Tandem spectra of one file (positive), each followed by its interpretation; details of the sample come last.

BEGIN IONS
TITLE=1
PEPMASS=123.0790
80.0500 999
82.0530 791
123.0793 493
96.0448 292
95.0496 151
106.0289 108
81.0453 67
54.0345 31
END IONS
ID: Low-mass fragments fit 95.0496 C6H7O+, 81.0453 C4H5N2+, 80.0500 C5H6N+. Elutes at 4.3 min.

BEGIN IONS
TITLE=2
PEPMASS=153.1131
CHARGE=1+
83.0496 999
112.0871 852 C5H10N3+ (C2H3N lost)
153.1132 691 C7H13N4+ (precursor)
110.0714 640 C5H8N3+ (C2H5N lost)
111.0796 628
112.0181 500
110.0351 464
136.0868 341 C7H10N3+ (NH3 lost)
70.0658 311 C4H8N+ (C3H5N3 lost)
95.0606 262 C5H7N2+ (C2H6N2 lost)
111.0917 249 C6H11N2+ (CH2N2 lost)
93.0703 232
55.0550 219 C4H7+ (C3H6N4 lost)
89.0024 218
79.0548 206
85.0765 205 C4H9N2+ (C3H4N2 lost)
97.0652 194
67.0549 157 C5H7+ (C2H6N4 lost)
69.0455 145 C3H5N2+ (C4H8N2 lost)
98.0074 138
69.0703 129 C5H9+ (C2H4N4 lost)
71.0608 125 C3H7N2+ (C4H6N2 lost)
68.0499 122 C4H6N+ (C3H7N3 lost)
128.0452 111
107.0857 101
117.9594 96
111.0440 79
59.0610 71 C2H7N2+ (C5H6N2 lost)
112.0506 71
56.0502 68 C3H6N+ (C4H7N3 lost)
109.0763 66 C6H9N2+ (CH4N2 lost)
97.0760 63 C5H9N2+ (C2H4N2 lost)
126.1022 59 C6H12N3+ (HCN lost)
125.0706 52
125.0593 52
95.0858 50
END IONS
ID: The ion is C7H13N4+. Elutes at 4.7 min.

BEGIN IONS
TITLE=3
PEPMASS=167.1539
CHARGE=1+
167.1543 999 C10H19N2+ (precursor)
125.0824 502
125.1074 426 C7H13N2+ (C3H6 lost)
139.1230 109 C8H15N2+ (C2H4 lost)
121.0843 66
70.0657 52 C4H8N+ (C6H11N lost)
123.0917 52 C7H11N2+ (C3H8 lost)
138.1152 47
124.1123 47 C8H14N+ (C2H5N lost)
122.0967 45 C8H12N+ (C2H7N lost)
126.1280 42 C8H16N+ (C2H3N lost)
98.0968 33 C6H12N+ (C4H7N lost)
96.0811 30 C6H10N+ (C4H9N lost)
97.0764 26 C5H9N2+ (C5H10 lost)
111.0919 20 C6H11N2+ (C4H8 lost)
152.1305 20
72.0814 18
124.0997 17
124.0870 17
56.0502 16
109.0763 14
98.0719 12
110.0842 11
END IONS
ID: The ion is C10H19N2+. Elutes at 4.3 min.

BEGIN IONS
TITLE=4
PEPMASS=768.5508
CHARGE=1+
627.5323 999
184.0733 715 C5H15NO4P+
341.3042 328
67.0548 291 C5H7+
86.0969 278 C5H12N+
91.0546 276 C7H7+
95.0859 263 C7H11+
57.0706 242 C4H9+
81.0704 230 C6H9+
71.0861 161 C5H11+
79.0548 149 C6H7+
125.0000 148 C2H6O4P+
93.0702 143 C7H9+
105.0701 136 C8H9+
69.0704 135 C5H9+
119.0855 109 C9H11+
85.1017 103 C6H13+
55.0549 99 C4H7+
83.0860 91 C6H11+
109.1014 88 C8H13+
133.1012 65 C10H13+
117.0699 61 C9H9+
97.1016 59 C7H13+
107.0859 57 C8H11+
203.1792 53 C15H23+
164.0075 44
768.5600 44 C43H79NO8P+ (precursor)
120.9663 43
131.0855 40 C10H11+
146.9816 38
121.1012 37
60.0815 36
71.0734 36
340.2934 34
626.5198 32
330.2787 31
END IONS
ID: The ion is C43H79NO8P+. Likely class: Glycerophospholipids. Elutes at 4.6 min.

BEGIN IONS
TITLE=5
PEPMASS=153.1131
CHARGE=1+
112.0181 999
83.0496 890
112.0872 870 C5H10N3+ (C2H3N lost)
110.0715 740 C5H8N3+ (C2H5N lost)
111.0796 644
153.1132 634 C7H13N4+ (precursor)
110.0351 630
89.0023 522
98.0076 389
111.0915 369 C6H11N2+ (CH2N2 lost)
70.0657 337 C4H8N+ (C3H5N3 lost)
136.0867 299 C7H10N3+ (NH3 lost)
93.0702 213
95.0610 199 C5H7N2+ (C2H6N2 lost)
79.0547 192
55.0548 171 C4H7+ (C3H6N4 lost)
85.0764 165 C4H9N2+ (C3H4N2 lost)
117.9596 165
67.0547 149 C5H7+ (C2H6N4 lost)
97.0650 147
69.0452 140 C3H5N2+ (C4H8N2 lost)
128.0453 139
69.0704 137 C5H9+ (C2H4N4 lost)
135.9697 108
68.0499 107 C4H6N+ (C3H7N3 lost)
107.0857 100
81.0704 87
111.0444 86
97.0763 79 C5H9N2+ (C2H4N2 lost)
71.0608 76 C3H7N2+ (C4H6N2 lost)
140.9753 76
125.1076 76
124.0866 74 C6H10N3+ (CH3N lost)
126.1026 72 C6H12N3+ (HCN lost)
121.0228 72
59.0609 71 C2H7N2+ (C5H6N2 lost)
END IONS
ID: The ion is C7H13N4+. Elutes at 4.3 min.

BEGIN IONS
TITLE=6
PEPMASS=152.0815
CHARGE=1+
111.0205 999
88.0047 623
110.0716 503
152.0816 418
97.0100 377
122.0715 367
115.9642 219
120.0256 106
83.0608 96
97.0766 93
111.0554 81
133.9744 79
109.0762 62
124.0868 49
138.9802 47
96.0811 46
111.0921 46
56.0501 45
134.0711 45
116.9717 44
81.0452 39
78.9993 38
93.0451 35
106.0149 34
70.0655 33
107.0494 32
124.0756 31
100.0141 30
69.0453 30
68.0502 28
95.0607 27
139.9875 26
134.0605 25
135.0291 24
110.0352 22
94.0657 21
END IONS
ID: Tentative composition C7H10N3O+. This spectrum alone may not be enough to confirm it. Elutes at 4.4 min.

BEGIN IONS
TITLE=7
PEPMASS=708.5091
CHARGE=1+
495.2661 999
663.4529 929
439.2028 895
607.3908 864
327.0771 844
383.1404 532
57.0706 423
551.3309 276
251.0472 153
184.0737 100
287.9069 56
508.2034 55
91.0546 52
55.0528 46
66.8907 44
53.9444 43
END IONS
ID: Neutral losses: C2H7N to 663.4529. Low-mass fragments fit 91.0546 C7H7+, 57.0706 C4H9+. Elutes at 4.7 min.

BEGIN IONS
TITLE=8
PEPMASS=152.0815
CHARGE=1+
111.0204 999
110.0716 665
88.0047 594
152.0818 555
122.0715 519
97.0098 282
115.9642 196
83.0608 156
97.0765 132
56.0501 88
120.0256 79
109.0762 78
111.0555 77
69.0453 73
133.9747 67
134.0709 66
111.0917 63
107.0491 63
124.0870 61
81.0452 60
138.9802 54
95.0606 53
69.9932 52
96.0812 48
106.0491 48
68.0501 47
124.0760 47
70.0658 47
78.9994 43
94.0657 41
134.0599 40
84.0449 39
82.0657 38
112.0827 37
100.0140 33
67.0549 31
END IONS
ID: The ion is C7H10N3O+. This scan alone may not settle the call. Elutes at 4.6 min.

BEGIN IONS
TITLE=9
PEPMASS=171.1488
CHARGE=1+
100.1124 999 C6H14N+ (C3H5NO lost)
171.1490 533 C9H19N2O+ (precursor)
72.0450 403 C3H6NO+ (C6H13N lost)
89.0714 402 C3H9N2O+ (C6H10 lost)
84.0449 331 C4H6NO+ (C5H13N lost)
130.0499 283
72.0814 135 C4H10N+ (C5H9NO lost)
55.0550 123 C4H7+ (C5H12N2O lost)
83.0861 114 C6H11+ (C3H8N2O lost)
86.0969 35
128.1435 31
93.0579 28
94.0610 23
END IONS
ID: Likely formula C9H18N2O ([M+H]+, ion C9H19N2O+). Elutes at 4.7 min.

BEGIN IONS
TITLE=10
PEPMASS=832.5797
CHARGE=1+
86.0969 999 C5H12N+
146.9817 739 C2H5NaO4P+
649.5159 668
773.5061 470
832.5762 426 C46H84NNaO8P+ (precursor)
184.0733 368
71.0736 204
91.0544 184 C7H7+
67.0548 179 C5H7+
81.0704 141 C6H9+
95.0860 108 C7H11+
124.9999 98
79.0548 94 C6H7+
71.0860 92 C5H11+
93.0703 88 C7H9+
105.0703 87 C8H9+
85.1017 65 C6H13+
119.0856 57 C9H11+
69.0705 53 C5H9+
109.1015 53 C8H13+
133.1011 43 C10H13+
83.0858 39
627.5326 38
163.0156 32
117.0701 31
147.1172 29
489.2387 29
98.9843 29
188.0089 27
97.1014 22
107.0855 21
781.9414 21
85.9459 20
60.0814 20
END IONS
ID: Likely formula C46H84NO8P ([M+Na]+, ion C46H84NNaO8P+). Elutes at 4.6 min.

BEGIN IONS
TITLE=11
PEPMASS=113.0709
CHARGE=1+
83.0609 999 C4H7N2+ (CH2O lost)
54.0346 102 C3H4N+ (C2H5NO lost)
70.0293 70 C3H4NO+ (C2H5N lost)
113.0713 67 C5H9N2O+ (precursor)
96.0082 43
95.0608 31
96.0813 24
70.0657 23
END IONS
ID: Likely formula C5H8N2O ([M+H]+, ion C5H9N2O+). Elutes at 4.3 min.

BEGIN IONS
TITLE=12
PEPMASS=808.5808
184.0733 999
86.0969 398 C5H12N+
124.9999 217
146.9817 109 C2H5NaO4P+
808.5836 72 C44H84NNaO8P+ (precursor)
60.0815 59 C3H10N+
71.0735 49
625.5153 47
67.0548 40
749.5062 38
98.9846 38
81.0704 33
95.0859 26
57.0706 23
185.0770 22
104.1073 20
END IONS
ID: Tentative composition C44H84NNaO8P+. Elutes at 4.4 min.

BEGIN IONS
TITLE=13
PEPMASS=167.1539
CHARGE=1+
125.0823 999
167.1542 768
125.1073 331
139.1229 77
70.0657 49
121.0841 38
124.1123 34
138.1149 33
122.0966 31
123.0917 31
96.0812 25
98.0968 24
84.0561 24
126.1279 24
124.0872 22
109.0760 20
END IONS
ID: Tentative composition C10H19N2+. Elutes at 4.7 min.

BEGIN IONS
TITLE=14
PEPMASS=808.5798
86.0969 999 C5H12N+
184.0733 979
146.9817 769 C2H5NaO4P+
625.5153 470
808.5820 435 C44H84NNaO8P+ (precursor)
749.5074 422
67.0548 233 C5H7+
81.0704 230 C6H9+
95.0859 211 C7H11+
124.9999 205
71.0735 175
57.0706 137 C4H9+
71.0861 94 C5H11+
69.0705 77 C5H9+
109.1015 66 C8H13+
93.0704 64 C7H9+
60.0814 55 C3H10N+
603.5358 55
79.0547 54 C6H7+
83.0860 49 C6H11+
85.1016 47 C6H13+
91.0547 47 C7H7+
97.1014 41 C7H13+
98.9846 39
107.0859 38
188.0086 31
123.1173 27
185.0771 27
105.0705 26
121.1015 24
163.0160 23
465.2403 20
END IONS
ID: Tentative composition C44H84NNaO8P+. Elutes at 4.7 min.

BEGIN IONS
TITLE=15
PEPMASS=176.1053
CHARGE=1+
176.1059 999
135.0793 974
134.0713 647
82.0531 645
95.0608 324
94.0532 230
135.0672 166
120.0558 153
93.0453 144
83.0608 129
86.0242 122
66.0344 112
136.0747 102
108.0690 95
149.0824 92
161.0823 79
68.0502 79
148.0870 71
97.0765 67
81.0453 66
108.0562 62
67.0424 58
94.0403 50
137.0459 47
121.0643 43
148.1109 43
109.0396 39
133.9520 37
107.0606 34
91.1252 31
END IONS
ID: Low-mass fragments fit 149.0824 C7H9N4+, 148.0870 C8H10N3+, 134.0713 C7H8N3+, 120.0558 C6H6N3+, 97.0765 C5H9N2+, 86.0242 C3H4NO2+, 83.0608 C4H7N2+, 68.0502 C4H6N+, 66.0344 C4H4N+. Elutes at 4.4 min.

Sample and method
Organism or sample type: Golden Syrian hamster
Mass spectrometer: Q Exactive Plus
Study design: Golden Syrian hamsters were infected with Leishmania donovani, some also given antibiotics (ABX), alongside naive controls. Liver, gut and spleen extracts were profiled by untargeted LC-MS to find metabolites perturbed by infection in each organ.
Method: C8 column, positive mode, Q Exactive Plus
Treatment: antibiotics
Material: liver
Health: uninfected
Title: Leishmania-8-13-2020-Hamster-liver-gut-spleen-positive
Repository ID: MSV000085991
